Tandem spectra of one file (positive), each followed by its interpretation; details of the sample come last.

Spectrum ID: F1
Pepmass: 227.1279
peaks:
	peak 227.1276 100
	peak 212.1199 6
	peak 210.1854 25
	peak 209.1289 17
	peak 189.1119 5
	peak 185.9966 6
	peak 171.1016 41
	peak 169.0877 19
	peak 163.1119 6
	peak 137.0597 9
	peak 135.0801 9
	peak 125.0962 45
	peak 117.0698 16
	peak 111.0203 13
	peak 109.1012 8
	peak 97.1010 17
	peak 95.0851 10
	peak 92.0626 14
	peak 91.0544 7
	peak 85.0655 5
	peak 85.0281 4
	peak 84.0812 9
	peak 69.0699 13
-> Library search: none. Formula: undetermined. Losses from the precursor: CH2O2 + H2O to 163.1119, C5H8O4 to 95.0851. Fragments with one fitting formula: 171.1016 C9H15O3+, 163.1119 C11H15O+, 125.0962 C8H13O+, 109.1012 C8H13+, 97.1010 C7H13+, 95.0851 C7H11+, 91.0544 C7H7+, 85.0655 C5H9O+, 85.0281 C4H5O2+, 84.0812 C5H10N+, 69.0699 C5H9+.

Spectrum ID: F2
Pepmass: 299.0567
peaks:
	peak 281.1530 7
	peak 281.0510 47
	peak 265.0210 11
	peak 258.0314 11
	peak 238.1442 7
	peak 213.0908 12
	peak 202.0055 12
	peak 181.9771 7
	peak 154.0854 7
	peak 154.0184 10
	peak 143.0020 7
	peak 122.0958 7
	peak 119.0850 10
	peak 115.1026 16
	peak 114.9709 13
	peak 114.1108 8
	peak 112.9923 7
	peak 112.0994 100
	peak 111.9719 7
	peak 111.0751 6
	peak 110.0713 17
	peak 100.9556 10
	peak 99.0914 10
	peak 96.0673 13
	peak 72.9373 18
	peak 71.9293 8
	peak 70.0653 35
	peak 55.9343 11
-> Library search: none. Formula: undetermined. Fragments with one fitting formula: 119.0850 C9H11+, 110.0713 C5H8N3+, 70.0653 C4H8N+.

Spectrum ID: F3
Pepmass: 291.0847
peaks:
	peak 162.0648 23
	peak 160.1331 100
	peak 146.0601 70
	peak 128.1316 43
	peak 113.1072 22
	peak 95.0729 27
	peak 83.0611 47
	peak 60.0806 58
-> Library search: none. Formula: undetermined. Fragments with one fitting formula: 113.1072 C6H13N2+, 83.0611 C4H7N2+, 60.0806 C3H10N+.
